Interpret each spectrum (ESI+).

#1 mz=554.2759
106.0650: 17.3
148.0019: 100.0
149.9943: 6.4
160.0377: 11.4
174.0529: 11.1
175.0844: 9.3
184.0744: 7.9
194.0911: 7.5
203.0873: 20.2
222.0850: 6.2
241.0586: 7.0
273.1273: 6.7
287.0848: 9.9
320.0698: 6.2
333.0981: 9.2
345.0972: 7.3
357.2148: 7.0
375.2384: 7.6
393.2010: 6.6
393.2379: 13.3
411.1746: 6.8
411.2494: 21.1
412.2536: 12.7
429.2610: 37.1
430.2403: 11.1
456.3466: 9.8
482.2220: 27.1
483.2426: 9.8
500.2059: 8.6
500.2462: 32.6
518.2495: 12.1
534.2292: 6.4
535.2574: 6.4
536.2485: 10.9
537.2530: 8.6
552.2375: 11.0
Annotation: Ion formula probably C26H45NNaO8S+. Likely class: Steroids and steroid derivatives. Confidence 0.85. It comes off at 3.6 min.
Peaks:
106.0650 C7H8N+
160.0377 C9H6NO2+
174.0529 C10H8NO2+

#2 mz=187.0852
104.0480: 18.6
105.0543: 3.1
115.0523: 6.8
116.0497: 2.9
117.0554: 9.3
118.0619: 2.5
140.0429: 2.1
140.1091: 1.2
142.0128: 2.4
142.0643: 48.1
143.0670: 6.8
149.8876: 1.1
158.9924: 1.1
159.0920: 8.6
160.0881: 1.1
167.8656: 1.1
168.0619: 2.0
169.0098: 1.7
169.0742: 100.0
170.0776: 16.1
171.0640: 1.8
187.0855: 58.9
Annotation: Ion formula probably C11H11N2O+. This ion alone may not settle the call. Confidence 0.62. It comes off at 3.3 min.
Peaks:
104.0480 C7H6N+
142.0643 C10H8N+
169.0742 C11H9N2+
187.0855 C11H11N2O+ precursor

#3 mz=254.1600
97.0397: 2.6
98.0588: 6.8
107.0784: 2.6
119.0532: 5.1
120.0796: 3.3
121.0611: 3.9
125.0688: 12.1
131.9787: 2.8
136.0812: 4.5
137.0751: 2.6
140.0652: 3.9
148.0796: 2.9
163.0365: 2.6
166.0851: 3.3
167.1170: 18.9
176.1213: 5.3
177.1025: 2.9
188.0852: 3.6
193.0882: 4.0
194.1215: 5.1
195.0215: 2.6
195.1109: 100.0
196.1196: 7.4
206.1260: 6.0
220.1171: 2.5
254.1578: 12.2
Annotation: [M+H]+ of C11H19N5O2; a weak lead is Verpacamide A, NC(N)=NCCCC1NC(=O)C2CCCN2C1=O or something close to it. A better scan would help confirm this. Confidence 0.57. It comes off at 0.5 min.
Peaks:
98.0588 C5H8NO+
167.1170 C9H15N2O+
195.1109 C10H15N2O2+
254.1578 C11H20N5O2+ precursor
Possible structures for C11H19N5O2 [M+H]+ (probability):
Verpacamide A, NC(N)=NCCCC1NC(=O)C2CCCN2C1=O 57%
none of these 43%

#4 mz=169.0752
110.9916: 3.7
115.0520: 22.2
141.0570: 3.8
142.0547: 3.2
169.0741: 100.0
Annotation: Composition C11H9N2+; not identified further. A better scan would help confirm this. It comes off at 2.6 min.

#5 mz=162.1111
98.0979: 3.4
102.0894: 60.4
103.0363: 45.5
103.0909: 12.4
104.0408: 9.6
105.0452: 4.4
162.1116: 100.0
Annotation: Composition C7H16NO3+; not identified further. A better scan would help confirm this. Some main peaks are unassigned, so the spectrum may be mixed. It comes off at 0.3 min.

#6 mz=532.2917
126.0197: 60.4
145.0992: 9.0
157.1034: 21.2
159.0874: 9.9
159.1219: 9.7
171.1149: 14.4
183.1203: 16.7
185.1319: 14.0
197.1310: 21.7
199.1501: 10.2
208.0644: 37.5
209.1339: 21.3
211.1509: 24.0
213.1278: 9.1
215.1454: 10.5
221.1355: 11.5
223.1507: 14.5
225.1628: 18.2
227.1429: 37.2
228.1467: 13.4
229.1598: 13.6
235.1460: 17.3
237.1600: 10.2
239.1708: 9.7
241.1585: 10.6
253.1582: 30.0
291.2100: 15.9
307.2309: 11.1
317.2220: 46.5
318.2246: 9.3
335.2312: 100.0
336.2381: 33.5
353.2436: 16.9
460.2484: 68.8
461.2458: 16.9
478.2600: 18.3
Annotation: C26H46NO8S+; most likely C26H45NO8S as [M+H]+. No structure assigned. Likely class: Steroids and steroid derivatives. Confidence 0.96. It comes off at 3.5 min.
Peaks:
145.0992 C11H13+
157.1034 C9H17S+
171.1149 C13H15+
183.1203 C11H19S+
185.1319 C14H17+
197.1310 C15H17+
199.1501 C12H23S+
209.1339 C13H21S+
211.1509 C13H23S+
215.1454 C12H23OS+
223.1507 C14H23S+
225.1628 C17H21+
227.1429 C16H19O+
229.1598 C13H25OS+
235.1460 C18H19+
241.1585 C17H21O+
253.1582 C18H21O+
291.2100 C22H27+
307.2309 C19H33NS+•
336.2381 C16H34NO6+
353.2436 C24H33O2+
460.2484 C26H38NO4S+
478.2600 C26H40NO5S+
Possible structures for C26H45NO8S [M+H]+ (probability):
CC(CCC(=O)NCCS(=O)(=O)O)C1CCC2(O)C3C(O)CC4CC(O)CC(O)C4(C)C3CCC12C 4%
CC(CCC(=O)NCCS(=O)(=O)O)C1CCC2C3C(O)C(O)C4CC(O)CCC4(C)C3CC(O)C12C (in silico) 3%
CC(CCC(=O)NCCS(=O)(=O)O)C1CCC2C3C(O)CC4CC(O)CC(O)C4(C)C3CC(O)C12C (in silico) 3%
none of these 90%

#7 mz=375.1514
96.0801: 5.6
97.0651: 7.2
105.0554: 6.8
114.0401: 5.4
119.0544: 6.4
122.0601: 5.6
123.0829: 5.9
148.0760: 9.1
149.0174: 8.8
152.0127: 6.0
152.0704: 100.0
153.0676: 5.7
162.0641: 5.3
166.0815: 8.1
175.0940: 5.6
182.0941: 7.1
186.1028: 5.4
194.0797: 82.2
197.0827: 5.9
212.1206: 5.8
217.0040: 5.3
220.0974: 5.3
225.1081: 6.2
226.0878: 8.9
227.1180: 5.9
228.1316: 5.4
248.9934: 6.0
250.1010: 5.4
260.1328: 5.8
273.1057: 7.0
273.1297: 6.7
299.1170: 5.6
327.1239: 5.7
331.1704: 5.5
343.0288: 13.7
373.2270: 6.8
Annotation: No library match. No formula scored well. Small ions: 152.0704 C8H10NO2+, 122.0601 C7H8NO+, 97.0651 C6H9O+, 96.0801 C6H10N+. It comes off at 3.5 min.

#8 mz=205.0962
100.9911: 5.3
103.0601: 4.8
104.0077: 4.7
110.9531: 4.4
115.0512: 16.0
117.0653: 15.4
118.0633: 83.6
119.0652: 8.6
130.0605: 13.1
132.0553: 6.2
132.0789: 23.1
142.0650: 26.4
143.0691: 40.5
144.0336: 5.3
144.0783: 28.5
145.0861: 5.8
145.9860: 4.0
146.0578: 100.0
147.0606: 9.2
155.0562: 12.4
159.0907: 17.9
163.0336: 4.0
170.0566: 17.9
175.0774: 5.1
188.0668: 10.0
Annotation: Composition C11H13N2O2+; not identified further. A better scan would help confirm this. It comes off at 1.1 min.

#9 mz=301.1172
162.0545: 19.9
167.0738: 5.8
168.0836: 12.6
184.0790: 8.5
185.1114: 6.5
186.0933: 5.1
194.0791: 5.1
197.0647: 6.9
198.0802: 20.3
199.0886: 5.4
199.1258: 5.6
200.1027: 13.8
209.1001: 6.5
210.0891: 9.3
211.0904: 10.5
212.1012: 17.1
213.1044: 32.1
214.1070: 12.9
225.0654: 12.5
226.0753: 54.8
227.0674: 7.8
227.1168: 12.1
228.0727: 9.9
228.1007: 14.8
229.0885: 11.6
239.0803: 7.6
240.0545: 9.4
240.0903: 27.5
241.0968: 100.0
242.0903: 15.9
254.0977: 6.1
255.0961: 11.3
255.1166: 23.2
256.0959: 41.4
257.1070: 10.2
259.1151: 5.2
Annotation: Composition C16H17N2O4+; not identified further. A better scan would help confirm this. It comes off at 3.3 min.

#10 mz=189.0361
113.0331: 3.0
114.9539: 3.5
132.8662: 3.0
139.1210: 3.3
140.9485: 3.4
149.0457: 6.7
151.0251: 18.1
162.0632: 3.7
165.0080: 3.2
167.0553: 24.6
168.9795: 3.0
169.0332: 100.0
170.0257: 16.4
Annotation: Ion formula probably C5H10NaO6+. This ion alone may not settle the call. Some main peaks are unassigned, so the spectrum may be mixed. It comes off at 3.2 min.

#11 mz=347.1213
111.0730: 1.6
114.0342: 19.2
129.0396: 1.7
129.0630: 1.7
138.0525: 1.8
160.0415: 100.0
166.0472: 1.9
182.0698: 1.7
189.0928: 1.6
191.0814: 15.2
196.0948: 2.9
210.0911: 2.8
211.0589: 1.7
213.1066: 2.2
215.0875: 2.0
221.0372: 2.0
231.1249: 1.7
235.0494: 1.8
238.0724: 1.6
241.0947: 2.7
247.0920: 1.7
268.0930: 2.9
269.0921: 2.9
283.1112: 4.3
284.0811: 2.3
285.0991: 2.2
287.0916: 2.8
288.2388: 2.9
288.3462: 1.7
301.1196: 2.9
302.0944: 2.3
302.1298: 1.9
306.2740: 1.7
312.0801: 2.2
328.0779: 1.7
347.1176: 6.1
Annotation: Ion formula probably C17H19N2O6+. A better scan would help confirm this. Some main peaks are unassigned, so the spectrum may be mixed. It comes off at 2.8 min.

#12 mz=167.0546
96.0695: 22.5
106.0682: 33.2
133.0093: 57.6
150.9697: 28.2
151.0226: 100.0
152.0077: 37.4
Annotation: Ion formula probably C5H11O6+. A better scan would help confirm this. Some main peaks are unassigned, so the spectrum may be mixed. It comes off at 3.2 min.

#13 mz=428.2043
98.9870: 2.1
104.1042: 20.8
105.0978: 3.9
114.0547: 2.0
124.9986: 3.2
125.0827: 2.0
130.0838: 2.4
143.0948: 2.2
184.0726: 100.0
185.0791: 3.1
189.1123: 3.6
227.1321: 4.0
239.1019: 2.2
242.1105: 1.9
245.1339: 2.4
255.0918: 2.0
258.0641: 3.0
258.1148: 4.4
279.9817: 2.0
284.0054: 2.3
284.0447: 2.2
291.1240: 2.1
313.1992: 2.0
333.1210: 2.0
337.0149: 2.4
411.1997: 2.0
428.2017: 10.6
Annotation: Tentatively the lipid LPC 9:1;O2 (C17H34NO9P, [M+H]+). This ion alone may not settle the call. Confidence 0.62. It comes off at 2.9 min.

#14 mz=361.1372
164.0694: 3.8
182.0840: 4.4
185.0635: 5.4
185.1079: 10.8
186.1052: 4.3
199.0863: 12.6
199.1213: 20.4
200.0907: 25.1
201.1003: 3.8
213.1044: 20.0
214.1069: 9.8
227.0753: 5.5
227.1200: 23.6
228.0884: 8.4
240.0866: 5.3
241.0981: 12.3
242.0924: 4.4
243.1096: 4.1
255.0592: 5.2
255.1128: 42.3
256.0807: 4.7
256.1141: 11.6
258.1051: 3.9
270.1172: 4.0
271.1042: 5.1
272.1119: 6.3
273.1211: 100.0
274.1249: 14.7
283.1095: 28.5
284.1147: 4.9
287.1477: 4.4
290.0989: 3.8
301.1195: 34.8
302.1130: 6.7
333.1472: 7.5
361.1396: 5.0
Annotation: C18H21N2O6+; most likely C18H20N2O6 as [M+H]+. No structure assigned. A better scan would help confirm this. Confidence 0.80. It comes off at 3.1 min.
Peaks:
199.0863 C12H11N2O+
199.1213 C13H15N2+
200.0907 C9H14NO4+
240.0866 C11H14NO5+
255.0592 C10H11N2O6+
255.1128 C15H15N2O2+
256.0807 C11H14NO6+
272.1119 C12H18NO6+
273.1211 C15H17N2O3+
361.1396 C18H21N2O6+ precursor

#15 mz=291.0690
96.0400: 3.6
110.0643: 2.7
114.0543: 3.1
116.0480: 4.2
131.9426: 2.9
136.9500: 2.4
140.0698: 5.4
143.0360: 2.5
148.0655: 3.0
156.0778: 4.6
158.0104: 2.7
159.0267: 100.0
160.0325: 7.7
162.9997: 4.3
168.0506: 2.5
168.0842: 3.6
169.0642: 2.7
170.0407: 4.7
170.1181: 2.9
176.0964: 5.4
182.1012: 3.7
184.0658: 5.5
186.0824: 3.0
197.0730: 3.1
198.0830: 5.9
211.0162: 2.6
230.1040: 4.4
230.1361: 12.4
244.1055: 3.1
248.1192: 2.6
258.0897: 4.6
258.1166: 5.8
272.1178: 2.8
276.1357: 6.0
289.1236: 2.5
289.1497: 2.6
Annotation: Ion formula probably C10H12N4NaO5+. Confidence 0.66. It comes off at 0.4 min.
Peaks:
116.0480 C8H6N+
140.0698 C7H10NO2+
156.0778 C9H11NNa+
159.0267 C5H4N4NaO+
162.9997 C6H4NaO4+
170.0407 C5H9NNaO4+
Possible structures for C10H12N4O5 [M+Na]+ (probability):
Inosine, O=c1nc[nH]c2c1ncn2C1OC(CO)C(O)C1O 28%
none of these 72%

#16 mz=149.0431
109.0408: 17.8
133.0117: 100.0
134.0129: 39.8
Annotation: Ion formula probably C5H9O5+. This ion alone may not settle the call. Confidence 0.66. It comes off at 3.2 min.
Peaks:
133.0117 C4H5O5+

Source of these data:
Source given for the study: animalia
Instrument: maXis
Preparation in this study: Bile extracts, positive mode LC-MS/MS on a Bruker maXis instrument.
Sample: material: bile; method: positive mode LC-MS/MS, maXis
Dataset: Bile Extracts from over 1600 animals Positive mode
